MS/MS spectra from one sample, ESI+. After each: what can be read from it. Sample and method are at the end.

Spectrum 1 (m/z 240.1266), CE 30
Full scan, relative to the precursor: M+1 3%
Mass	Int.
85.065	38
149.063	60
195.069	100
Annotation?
Best ion formula, uncertain: C9H22NO4S+. (p = 0.84). It comes off at 447 s.
Annotated peaks: 85.065 C5H9O+; 149.063 C6H13O2S+ (loss of C3H9NO2); 195.069 C7H15O4S+ (loss of C2H7N)

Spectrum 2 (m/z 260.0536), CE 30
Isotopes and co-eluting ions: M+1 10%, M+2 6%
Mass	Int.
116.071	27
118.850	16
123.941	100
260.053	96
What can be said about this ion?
Best ion formula, uncertain: C6H15NO8P+. This scan alone may not settle the call. It comes off at 447 s.

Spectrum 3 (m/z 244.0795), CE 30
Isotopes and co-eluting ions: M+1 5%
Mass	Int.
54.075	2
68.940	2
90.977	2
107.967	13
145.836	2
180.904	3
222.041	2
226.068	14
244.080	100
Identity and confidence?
Composition C8H15NNaO6+; not identified further. This scan alone may not settle the call. It comes off at 448 s.

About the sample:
Source: Arabidopsis thaliana
MS platform: Thermo Q Exactive HF hybrid Orbitrap
Sample: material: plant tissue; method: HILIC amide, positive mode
Dataset: Arabidopsis Nit1 knockout metabolomics
